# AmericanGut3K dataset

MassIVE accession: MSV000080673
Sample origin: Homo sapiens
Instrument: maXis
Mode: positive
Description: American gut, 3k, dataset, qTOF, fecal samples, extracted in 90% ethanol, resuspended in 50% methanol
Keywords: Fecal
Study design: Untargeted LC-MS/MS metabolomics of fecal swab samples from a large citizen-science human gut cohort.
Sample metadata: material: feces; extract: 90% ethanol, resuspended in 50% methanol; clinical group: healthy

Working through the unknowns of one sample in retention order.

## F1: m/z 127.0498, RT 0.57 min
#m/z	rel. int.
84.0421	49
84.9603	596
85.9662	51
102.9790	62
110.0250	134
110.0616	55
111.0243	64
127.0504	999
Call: Ion formula probably C5H7N2O2+. A better scan would help confirm this.

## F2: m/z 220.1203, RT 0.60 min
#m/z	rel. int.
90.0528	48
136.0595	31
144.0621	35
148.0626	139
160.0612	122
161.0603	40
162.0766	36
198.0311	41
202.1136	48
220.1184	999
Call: The ion is C10H14N5O+. A better scan would help confirm this.

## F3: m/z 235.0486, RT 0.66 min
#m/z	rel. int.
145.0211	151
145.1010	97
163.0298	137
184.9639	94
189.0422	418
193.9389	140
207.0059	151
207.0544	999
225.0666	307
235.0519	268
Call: Likely metal adduct ion. A better scan would help confirm this. Confidence 0.88.

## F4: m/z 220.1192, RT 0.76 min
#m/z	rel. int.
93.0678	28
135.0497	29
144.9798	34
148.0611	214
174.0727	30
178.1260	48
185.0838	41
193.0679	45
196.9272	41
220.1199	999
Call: Likely formula C10H13N5O ([M+H]+, ion C10H14N5O+).

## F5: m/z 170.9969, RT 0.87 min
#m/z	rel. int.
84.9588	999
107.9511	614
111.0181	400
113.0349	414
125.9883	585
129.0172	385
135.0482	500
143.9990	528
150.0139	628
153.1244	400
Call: Fragments with one fitting formula: 111.0181 C4H3N2O2+. No confident formula. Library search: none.

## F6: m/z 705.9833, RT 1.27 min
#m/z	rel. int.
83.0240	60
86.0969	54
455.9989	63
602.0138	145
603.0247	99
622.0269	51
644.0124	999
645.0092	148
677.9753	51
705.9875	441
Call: Fragments with one fitting formula: 86.0969 C5H12N+, 83.0240 C3H3N2O+. No confident formula. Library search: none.

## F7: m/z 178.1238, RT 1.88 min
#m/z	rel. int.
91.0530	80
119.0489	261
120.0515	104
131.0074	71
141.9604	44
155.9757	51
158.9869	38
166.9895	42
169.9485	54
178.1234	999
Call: The ion is C11H16NO+. A better scan would help confirm this.

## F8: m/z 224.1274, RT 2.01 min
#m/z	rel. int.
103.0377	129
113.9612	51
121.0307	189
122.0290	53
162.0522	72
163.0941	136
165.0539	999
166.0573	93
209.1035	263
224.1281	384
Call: Ion formula probably C12H18NO3+. A better scan would help confirm this. Confidence 0.89.
Annotated peaks: 224.1281: C12H18NO3+ precursor; 209.1035: C11H15NO3+•; 165.0539: C9H9O3+

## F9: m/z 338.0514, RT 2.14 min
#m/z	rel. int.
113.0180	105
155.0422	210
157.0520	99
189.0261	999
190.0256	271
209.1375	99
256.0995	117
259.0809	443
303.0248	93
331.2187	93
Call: [M+H]+ of C8H15N7O2S3, probably famotidine, NC(N)=Nc1nc(CSCCC(N)=NS(N)(=O)=O)cs1. A better scan would help confirm this. Confidence 0.88.
Annotated peaks: 189.0261: C5H9N4S2+ from *SCc1csc(N=C(N)N)n1
Possible structures for C8H15N7O2S3 [M+H]+ (probability): famotidine, NC(N)=Nc1nc(CSCCC(N)=NS(N)(=O)=O)cs1: 0.88; not listed: 0.12

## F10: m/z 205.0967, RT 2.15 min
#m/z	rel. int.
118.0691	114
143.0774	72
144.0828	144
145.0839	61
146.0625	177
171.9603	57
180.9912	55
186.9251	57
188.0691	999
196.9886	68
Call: [M+H]+ of C11H12N2O2, probably Tryptophan, NC(Cc1c[nH]c2ccccc12)C(=O)O. Likely class: Indoles and derivatives. A better scan would help confirm this. Confidence 0.87.
Annotated peaks: 188.0691: C11H10NO2+
Possible structures for C11H12N2O2 [M+H]+ (probability): Tryptophan, NC(Cc1c[nH]c2ccccc12)C(=O)O: 0.87; not listed: 0.13

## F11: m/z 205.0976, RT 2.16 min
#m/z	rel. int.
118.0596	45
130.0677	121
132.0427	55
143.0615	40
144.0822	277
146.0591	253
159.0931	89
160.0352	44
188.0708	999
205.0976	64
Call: [M+H]+ of C11H12N2O2, probably Tryptophan, NC(Cc1c[nH]c2ccccc12)C(=O)O. A better scan would help confirm this. Confidence 0.87.
Annotated peaks: 205.0976: C11H13N2O2+ precursor; 188.0708: C11H10NO2+; 146.0591: C9H8NO+
Possible structures for C11H12N2O2 [M+H]+ (probability): Tryptophan, NC(Cc1c[nH]c2ccccc12)C(=O)O: 0.87; not listed: 0.13

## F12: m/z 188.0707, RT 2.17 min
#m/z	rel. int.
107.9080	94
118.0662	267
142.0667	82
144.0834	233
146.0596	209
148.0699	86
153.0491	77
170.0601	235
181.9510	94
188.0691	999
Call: The ion is C11H10NO2+.

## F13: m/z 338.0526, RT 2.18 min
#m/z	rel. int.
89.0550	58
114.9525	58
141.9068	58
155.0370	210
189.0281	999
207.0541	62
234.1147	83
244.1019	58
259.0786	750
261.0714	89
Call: [M+H]+ of C8H15N7O2S3, probably famotidine, NC(N)=Nc1nc(CSCCC(N)=NS(N)(=O)=O)cs1. Likely class: Azoles. Confidence 0.89.
Annotated peaks: 259.0786: C8H15N6S2+ from *N=C(N)CCSCc1csc(N=C(N)N)n1
Possible structures for C8H15N7O2S3 [M+H]+ (probability): famotidine, NC(N)=Nc1nc(CSCCC(N)=NS(N)(=O)=O)cs1: 0.89; not listed: 0.11

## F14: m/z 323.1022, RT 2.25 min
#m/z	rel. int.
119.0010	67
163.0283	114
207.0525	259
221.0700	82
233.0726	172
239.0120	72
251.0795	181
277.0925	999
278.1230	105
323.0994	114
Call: Tentatively CC(C)(C)c1onc(OCP(=O)(O)O)c1CC(N)C(=O)O (C11H19N2O7P, [M+H]+). A better scan would help confirm this. Confidence 0.60.
Annotated peaks: 323.0994: C11H20N2O7P+ precursor; 277.0925: C10H18N2O5P+; 251.0795: C8H16N2O5P+; 207.0525: C6H12N2O4P+
Possible structures for C11H19N2O7P [M+H]+ (probability): CC(C)(C)c1onc(OCP(=O)(O)O)c1CC(N)C(=O)O: 0.60; not listed: 0.40

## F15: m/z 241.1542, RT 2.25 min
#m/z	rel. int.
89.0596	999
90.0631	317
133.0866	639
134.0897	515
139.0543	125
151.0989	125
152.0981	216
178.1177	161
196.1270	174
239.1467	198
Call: Fragments with one fitting formula: 133.0866 C6H13O3+, 89.0596 C4H9O2+. Often a marker: 133.0866 (polyethylene glycol unit), 89.0596 (polyethylene glycol unit); isomers are possible. No confident formula. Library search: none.

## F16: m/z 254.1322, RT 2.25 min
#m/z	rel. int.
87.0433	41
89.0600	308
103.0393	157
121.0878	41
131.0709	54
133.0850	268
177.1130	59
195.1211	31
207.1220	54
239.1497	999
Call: No confident formula. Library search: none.

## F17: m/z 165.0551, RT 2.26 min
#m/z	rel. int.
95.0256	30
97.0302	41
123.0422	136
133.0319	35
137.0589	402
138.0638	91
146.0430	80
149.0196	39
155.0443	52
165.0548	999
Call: Ion formula probably C9H9O3+. A better scan would help confirm this.

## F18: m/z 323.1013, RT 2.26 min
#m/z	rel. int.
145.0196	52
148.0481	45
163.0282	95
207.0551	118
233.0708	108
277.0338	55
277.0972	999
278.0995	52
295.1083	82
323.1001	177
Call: Ion formula probably C11H20N2O7P+. A better scan would help confirm this.

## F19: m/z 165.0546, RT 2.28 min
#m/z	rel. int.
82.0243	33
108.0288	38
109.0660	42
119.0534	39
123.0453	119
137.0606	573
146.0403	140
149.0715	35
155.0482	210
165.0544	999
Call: Ion formula probably C9H9O3+. A better scan would help confirm this.

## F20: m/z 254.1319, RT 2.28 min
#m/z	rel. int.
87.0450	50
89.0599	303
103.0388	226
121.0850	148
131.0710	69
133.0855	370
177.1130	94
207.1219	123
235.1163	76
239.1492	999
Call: Fragments with one fitting formula: 121.0850 C5H13O3+. No confident formula. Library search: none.

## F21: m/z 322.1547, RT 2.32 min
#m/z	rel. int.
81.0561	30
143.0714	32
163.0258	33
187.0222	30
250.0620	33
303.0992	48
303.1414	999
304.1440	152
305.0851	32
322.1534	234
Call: Ion formula probably C19H20N3O2+. A better scan would help confirm this.

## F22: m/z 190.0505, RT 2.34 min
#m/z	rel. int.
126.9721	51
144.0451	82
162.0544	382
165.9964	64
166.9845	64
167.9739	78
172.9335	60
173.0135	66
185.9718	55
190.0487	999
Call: Likely formula C10H7NO3 ([M+H]+, ion C10H8NO3+).

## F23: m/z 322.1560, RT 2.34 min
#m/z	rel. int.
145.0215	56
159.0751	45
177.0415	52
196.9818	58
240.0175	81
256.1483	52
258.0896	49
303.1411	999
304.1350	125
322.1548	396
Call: Ion formula probably C19H20N3O2+. A better scan would help confirm this.

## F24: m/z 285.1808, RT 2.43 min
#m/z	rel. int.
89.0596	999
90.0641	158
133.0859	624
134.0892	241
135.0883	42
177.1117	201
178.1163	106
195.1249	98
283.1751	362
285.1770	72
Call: Ion formula probably C14H25N2O4+. Another ion of the same compound would help confirm this. Confidence 0.81.

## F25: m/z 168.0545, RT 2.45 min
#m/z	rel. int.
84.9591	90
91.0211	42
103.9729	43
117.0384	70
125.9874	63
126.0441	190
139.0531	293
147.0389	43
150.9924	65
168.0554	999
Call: Losses from the precursor: C2H2O to 126.0441. No confident formula. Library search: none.

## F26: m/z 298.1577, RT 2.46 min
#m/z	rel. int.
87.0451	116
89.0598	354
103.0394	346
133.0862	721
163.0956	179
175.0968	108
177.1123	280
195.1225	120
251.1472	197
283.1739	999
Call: Fragments with one fitting formula: 89.0598 C4H9O2+. Often a marker: 89.0598 (polyethylene glycol unit); isomers are possible. No confident formula. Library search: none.

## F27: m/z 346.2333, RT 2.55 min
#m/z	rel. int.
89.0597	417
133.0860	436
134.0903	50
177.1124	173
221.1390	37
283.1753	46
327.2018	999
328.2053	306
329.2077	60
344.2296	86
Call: Fragments with one fitting formula: 133.0860 C6H13O3+, 89.0597 C4H9O2+. Often a marker: 133.0860 (polyethylene glycol unit), 89.0597 (polyethylene glycol unit); isomers are possible. No confident formula. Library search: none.

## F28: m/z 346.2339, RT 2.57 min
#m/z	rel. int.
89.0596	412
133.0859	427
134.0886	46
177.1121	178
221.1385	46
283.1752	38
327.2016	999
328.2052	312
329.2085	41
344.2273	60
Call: Fragments with one fitting formula: 133.0859 C6H13O3+, 89.0596 C4H9O2+. Often a marker: 133.0859 (polyethylene glycol unit), 89.0596 (polyethylene glycol unit); isomers are possible. No confident formula. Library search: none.

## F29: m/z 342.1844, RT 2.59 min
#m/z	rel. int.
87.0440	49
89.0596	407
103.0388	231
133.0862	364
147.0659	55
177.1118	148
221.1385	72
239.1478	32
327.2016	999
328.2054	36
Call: Probably not a sample metabolite as such: magnesium adduct ion, MgC18H28N3S+. Confidence 0.64.

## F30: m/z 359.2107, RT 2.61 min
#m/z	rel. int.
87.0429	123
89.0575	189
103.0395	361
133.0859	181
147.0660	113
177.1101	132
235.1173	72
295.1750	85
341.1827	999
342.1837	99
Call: Probably not a sample metabolite as such: magnesium adduct ion, MgC17H35O4S+. Confidence 0.81.

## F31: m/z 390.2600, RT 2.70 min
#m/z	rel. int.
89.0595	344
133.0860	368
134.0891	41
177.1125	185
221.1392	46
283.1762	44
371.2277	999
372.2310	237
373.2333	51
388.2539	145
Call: Fragments with one fitting formula: 133.0860 C6H13O3+, 89.0595 C4H9O2+. Often a marker: 133.0860 (polyethylene glycol unit), 89.0595 (polyethylene glycol unit); isomers are possible. No confident formula. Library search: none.

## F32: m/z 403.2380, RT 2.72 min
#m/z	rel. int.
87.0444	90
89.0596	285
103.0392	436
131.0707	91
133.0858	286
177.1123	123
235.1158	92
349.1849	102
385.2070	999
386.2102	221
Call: Probably not a sample metabolite as such: magnesium adduct ion, MgC14H36N4O6Na+. Confidence 0.73.

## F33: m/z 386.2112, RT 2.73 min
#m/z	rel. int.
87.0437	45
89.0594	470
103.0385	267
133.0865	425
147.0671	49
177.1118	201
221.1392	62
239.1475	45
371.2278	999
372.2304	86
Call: Fragments with one fitting formula: 133.0865 C6H13O3+, 103.0385 C4H7O3+, 89.0594 C4H9O2+. Often a marker: 133.0865 (polyethylene glycol unit), 89.0594 (polyethylene glycol unit); isomers are possible. No confident formula. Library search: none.

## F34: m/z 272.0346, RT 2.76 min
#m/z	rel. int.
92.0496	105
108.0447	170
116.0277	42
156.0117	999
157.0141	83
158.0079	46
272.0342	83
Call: Fragments with one fitting formula: 108.0447 C6H6NO+, 92.0496 C6H6N+. Candidate ion formulas, none certain: C9H10N3O5S+ (100% of fragment height). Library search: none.
